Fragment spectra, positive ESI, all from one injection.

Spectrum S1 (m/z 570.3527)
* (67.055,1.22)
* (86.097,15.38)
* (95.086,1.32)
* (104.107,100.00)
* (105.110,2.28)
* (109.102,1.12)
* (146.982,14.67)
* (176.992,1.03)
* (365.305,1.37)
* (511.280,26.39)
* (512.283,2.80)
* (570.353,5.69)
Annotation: A weak lead: LPC 20:2, C28H54NO7P, [M+Na]+. Retention time: 395 s.
Peaks: m/z 86.097 C5H12N+ | m/z 104.107 C5H14NO+ | m/z 146.982 C2H5NaO4P+ | m/z 511.280 C25H45NaO7P+ (loss of C3H9N) | m/z 570.353 precursor

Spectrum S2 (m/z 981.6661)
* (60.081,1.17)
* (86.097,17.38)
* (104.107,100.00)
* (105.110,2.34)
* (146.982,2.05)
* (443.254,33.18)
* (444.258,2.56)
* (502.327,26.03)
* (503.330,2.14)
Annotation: A weak lead: LPC O-16:1, C24H50NO6P, [2M+Na]+. This ion alone may not settle the call. Retention time: 385 s.
Peaks: m/z 86.097 C5H12N+ | m/z 104.107 C5H14NO+ | m/z 502.327 C24H50NNaO6P+

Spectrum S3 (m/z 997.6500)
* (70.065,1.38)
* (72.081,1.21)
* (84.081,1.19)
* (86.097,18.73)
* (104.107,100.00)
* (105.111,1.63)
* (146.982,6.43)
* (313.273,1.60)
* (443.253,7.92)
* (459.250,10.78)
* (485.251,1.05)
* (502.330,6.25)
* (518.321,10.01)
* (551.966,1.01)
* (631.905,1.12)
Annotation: Small ions: 104.107 C5H14NO+, 86.097 C5H12N+. Retention time: 387 s.

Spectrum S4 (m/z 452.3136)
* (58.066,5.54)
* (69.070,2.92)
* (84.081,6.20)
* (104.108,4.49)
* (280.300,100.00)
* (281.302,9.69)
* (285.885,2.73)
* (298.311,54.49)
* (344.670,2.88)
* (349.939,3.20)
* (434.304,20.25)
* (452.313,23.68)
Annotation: A weak lead: LPE O-17:1, C22H46NO6P, [M+H]+. Retention time: 395 s.
Peaks: m/z 58.066 C3H8N+ | m/z 84.081 C5H10N+ | m/z 104.108 C5H14NO+ | m/z 280.300 C19H38N+ (loss of C3H9O6P) | m/z 298.311 C19H40NO+ (loss of C3H7O5P) | m/z 434.304 C22H45NO5P+ (loss of H2O) | m/z 452.313 precursor

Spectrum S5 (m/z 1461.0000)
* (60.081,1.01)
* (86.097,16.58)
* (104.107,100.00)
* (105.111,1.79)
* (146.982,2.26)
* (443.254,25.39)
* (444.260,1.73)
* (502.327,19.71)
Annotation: Small ions: 104.107 C5H14NO+, 86.097 C5H12N+. Retention time: 386 s.

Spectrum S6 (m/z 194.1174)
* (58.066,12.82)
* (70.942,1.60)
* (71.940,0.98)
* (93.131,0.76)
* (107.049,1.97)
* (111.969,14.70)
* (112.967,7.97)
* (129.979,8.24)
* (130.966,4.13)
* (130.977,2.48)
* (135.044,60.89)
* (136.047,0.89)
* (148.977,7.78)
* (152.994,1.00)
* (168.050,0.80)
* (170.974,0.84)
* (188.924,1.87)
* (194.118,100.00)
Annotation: Likely formula C11H16NO2 ([M]+, ion C11H16NO2+). Retention time: 396 s.
Structure candidates for C11H16NO2 [M]+, most likely first: (4-carboxyphenyl)methyl-trimethylazanium, C[N+](C)(C)Cc1ccc(C(=O)O)cc1 (51%) | other (49%)
Peaks: m/z 58.066 C3H8N+ (loss of C8H8O2) | m/z 135.044 C8H7O2+ (loss of C3H9N) | m/z 194.118 precursor

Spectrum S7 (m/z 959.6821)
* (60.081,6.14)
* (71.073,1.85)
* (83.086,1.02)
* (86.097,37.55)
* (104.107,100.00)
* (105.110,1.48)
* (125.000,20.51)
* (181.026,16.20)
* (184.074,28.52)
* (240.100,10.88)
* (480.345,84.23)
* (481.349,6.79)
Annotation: Best ion formula, uncertain: C48H101N2O12P2+. Retention time: 385 s.
Peaks: m/z 60.081 C3H10N+ | m/z 86.097 C5H12N+ | m/z 104.107 C5H14NO+ | m/z 125.000 C2H6O4P+ | m/z 181.026 C5H10O5P+ | m/z 184.074 C5H15NO4P+ | m/z 240.100 C8H19NO5P+ | m/z 480.345 C24H51NO6P+

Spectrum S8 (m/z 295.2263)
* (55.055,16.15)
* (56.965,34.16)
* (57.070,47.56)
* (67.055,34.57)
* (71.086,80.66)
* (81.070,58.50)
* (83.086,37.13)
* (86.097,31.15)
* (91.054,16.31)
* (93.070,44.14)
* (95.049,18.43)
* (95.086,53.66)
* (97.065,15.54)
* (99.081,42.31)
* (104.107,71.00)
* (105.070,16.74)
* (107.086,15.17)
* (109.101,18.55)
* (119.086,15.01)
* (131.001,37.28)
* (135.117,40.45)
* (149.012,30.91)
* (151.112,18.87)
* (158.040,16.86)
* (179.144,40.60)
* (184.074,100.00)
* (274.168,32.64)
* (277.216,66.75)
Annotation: Mass differences fit H2O to 277.216. Small ions: 151.112 C10H15O+, 135.117 C10H15+, 119.086 C9H11+, 109.101 C8H13+, 107.086 C8H11+, 105.070 C8H9+, 104.107 C5H14NO+, 99.081 C6H11O+, 97.065 C6H9O+, 95.086 C7H11+, 95.049 C6H7O+, 93.070 C7H9+, 91.054 C7H7+, 86.097 C5H12N+, 83.086 C6H11+, 81.070 C6H9+, 71.086 C5H11+, 67.055 C5H7+, 57.070 C4H9+, 55.055 C4H7+. Retention time: 392 s.

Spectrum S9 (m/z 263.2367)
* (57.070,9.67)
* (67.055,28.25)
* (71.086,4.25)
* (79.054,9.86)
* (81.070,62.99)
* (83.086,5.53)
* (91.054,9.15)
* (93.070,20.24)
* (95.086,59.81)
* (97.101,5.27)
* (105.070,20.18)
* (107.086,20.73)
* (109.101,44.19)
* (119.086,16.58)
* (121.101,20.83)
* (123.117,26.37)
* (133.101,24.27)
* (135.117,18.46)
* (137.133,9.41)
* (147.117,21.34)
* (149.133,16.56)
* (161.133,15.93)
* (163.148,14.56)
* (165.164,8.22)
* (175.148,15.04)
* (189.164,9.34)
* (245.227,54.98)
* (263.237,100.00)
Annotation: Ion formula C18H31O+; adduct and structure open. Retention time: 393 s.
Peaks: m/z 57.070 C4H9+ | m/z 67.055 C5H7+ (loss of C13H24O) | m/z 71.086 C5H11+ (loss of C13H20O) | m/z 79.054 C6H7+ (loss of C12H24O) | m/z 81.070 C6H9+ (loss of C12H22O) | m/z 83.086 C6H11+ (loss of C12H20O) | m/z 91.054 C7H7+ (loss of C11H24O) | m/z 93.070 C7H9+ (loss of C11H22O) | m/z 95.086 C7H11+ (loss of C11H20O) | m/z 97.101 C7H13+ (loss of C11H18O) | m/z 105.070 C8H9+ (loss of C10H22O) | m/z 107.086 C8H11+ (loss of C10H20O) | m/z 109.101 C8H13+ (loss of C10H18O) | m/z 119.086 C9H11+ (loss of C9H20O) | m/z 121.101 C9H13+ (loss of C9H18O) | m/z 123.117 C9H15+ (loss of C9H16O) | m/z 133.101 C10H13+ (loss of C8H18O) | m/z 135.117 C10H15+ (loss of C8H16O) | m/z 137.133 C10H17+ (loss of C8H14O) | m/z 147.117 C11H15+ (loss of C7H16O) | m/z 149.133 C11H17+ (loss of C7H14O) | m/z 161.133 C12H17+ (loss of C6H14O) | m/z 163.148 C12H19+ (loss of C6H12O) | m/z 165.164 C12H21+ (loss of C6H10O) | m/z 175.148 C13H19+ (loss of C5H12O) | m/z 189.164 C14H21+ (loss of C4H10O) | m/z 245.227 C18H29+ (loss of H2O) | m/z 263.237 precursor

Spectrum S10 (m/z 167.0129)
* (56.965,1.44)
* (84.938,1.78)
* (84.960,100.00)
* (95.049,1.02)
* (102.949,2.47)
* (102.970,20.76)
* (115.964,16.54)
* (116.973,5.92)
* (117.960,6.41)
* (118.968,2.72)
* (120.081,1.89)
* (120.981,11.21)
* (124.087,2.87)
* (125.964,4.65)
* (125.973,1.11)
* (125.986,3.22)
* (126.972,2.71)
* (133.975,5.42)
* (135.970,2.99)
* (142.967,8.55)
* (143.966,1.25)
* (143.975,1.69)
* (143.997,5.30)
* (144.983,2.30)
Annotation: Reads as inorganic or metal-containing ion. Retention time: 394 s.

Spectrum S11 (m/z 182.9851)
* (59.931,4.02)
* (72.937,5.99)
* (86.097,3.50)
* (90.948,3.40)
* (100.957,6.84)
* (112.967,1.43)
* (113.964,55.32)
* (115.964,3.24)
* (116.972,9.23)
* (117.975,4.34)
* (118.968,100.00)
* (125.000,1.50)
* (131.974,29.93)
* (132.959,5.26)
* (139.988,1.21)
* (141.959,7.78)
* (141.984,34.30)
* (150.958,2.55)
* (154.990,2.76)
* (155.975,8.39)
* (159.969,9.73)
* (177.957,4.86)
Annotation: Reads as inorganic or metal-containing ion. Retention time: 394 s.

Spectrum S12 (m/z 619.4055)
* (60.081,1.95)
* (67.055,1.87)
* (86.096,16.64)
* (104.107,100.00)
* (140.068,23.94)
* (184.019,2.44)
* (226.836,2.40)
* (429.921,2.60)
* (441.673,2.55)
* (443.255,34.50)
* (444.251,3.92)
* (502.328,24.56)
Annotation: Small ions: 104.107 C5H14NO+, 86.096 C5H12N+. Retention time: 389 s.

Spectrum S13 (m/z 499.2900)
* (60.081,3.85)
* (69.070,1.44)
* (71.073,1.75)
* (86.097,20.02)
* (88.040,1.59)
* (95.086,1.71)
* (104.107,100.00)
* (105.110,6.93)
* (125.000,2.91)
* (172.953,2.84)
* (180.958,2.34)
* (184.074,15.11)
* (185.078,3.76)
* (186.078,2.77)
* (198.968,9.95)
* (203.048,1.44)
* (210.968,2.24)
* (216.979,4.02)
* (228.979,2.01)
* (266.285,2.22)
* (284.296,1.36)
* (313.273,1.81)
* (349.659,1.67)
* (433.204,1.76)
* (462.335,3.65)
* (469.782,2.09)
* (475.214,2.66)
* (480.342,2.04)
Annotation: Small ions: 104.107 C5H14NO+, 86.097 C5H12N+. Retention time: 384 s.

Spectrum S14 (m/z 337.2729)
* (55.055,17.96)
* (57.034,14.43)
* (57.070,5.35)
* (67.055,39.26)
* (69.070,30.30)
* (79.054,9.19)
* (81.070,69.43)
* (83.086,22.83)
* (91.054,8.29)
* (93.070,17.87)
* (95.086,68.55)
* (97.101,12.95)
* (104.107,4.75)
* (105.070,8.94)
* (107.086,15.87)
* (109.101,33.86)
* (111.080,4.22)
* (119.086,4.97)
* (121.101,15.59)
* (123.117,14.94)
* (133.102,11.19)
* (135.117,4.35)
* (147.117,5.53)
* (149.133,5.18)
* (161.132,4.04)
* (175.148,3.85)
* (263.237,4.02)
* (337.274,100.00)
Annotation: Probably MG 18:2, C21H38O4, as [M+H-H2O]+. Retention time: 388 s.
Peaks: m/z 55.055 C4H7+ | m/z 57.034 C3H5O+ | m/z 57.070 C4H9+ | m/z 67.055 C5H7+ | m/z 69.070 C5H9+ | m/z 79.054 C6H7+ | m/z 81.070 C6H9+ | m/z 83.086 C6H11+ | m/z 91.054 C7H7+ | m/z 93.070 C7H9+ | m/z 95.086 C7H11+ | m/z 97.101 C7H13+ | m/z 105.070 C8H9+ | m/z 107.086 C8H11+ | m/z 109.101 C8H13+ | m/z 111.080 C7H11O+ | m/z 119.086 C9H11+ | m/z 121.101 C9H13+ | m/z 123.117 C9H15+ | m/z 133.102 C10H13+ | m/z 135.117 C10H15+ | m/z 147.117 C11H15+ (loss of C10H22O3) | m/z 149.133 C11H17+ (loss of C10H20O3) | m/z 161.132 C12H17+ (loss of C9H20O3) | m/z 175.148 C13H19+ (loss of C8H18O3) | m/z 263.237 C18H31O+ (loss of C3H6O2) | m/z 337.274 precursor

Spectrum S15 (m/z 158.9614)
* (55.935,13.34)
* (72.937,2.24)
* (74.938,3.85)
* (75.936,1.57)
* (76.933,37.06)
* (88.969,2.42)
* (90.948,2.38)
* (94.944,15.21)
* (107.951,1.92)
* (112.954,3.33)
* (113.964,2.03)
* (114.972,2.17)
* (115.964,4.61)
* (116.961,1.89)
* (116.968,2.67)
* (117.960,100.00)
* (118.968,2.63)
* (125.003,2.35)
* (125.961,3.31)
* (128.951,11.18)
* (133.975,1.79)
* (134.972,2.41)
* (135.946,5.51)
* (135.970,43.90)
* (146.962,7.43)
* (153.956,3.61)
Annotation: Reads as inorganic or metal-containing ion. Retention time: 395 s.

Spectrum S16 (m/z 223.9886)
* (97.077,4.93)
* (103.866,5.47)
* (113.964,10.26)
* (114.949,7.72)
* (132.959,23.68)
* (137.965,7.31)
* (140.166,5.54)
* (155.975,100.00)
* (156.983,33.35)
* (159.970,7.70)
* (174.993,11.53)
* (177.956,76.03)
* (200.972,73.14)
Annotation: Reads as inorganic or metal-containing ion. Retention time: 396 s.

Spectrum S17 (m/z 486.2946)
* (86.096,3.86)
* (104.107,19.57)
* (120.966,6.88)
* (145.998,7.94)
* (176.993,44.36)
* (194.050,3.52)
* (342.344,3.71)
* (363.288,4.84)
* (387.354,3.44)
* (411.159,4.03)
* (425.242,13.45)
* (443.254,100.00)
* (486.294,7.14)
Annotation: Probably LPE O-18:2, C23H46NO6P, as [M+Na]+. Retention time: 392 s.
Peaks: m/z 104.107 C5H14NO+ | m/z 145.998 C2H6NNaO3P+ | m/z 176.993 C3H7NaO5P+ | m/z 363.288 C21H40NaO3+ (loss of C2H6NO3P) | m/z 425.242 C21H39NaO5P+ (loss of C2H7NO) | m/z 443.254 C21H41NaO6P+ (loss of C2H5N) | m/z 486.294 precursor

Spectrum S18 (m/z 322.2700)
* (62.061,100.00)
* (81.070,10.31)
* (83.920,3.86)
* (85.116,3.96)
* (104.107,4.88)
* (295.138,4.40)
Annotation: Small ions: 81.070 C6H9+, 62.061 C2H8NO+. Retention time: 394 s.

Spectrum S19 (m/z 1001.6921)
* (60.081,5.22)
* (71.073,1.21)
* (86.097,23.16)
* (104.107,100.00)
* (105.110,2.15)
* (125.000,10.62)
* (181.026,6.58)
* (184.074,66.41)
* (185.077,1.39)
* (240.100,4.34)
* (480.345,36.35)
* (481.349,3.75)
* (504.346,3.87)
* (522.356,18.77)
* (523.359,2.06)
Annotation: Small ions: 104.107 C5H14NO+, 86.097 C5H12N+, 60.081 C3H10N+. Retention time: 384 s.

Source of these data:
Species: Mus musculus
Mass spectrometer: Q Exactive
Sample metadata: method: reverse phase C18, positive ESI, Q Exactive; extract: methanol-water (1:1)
Data set: ABX 3D Mouse Plates 1-16
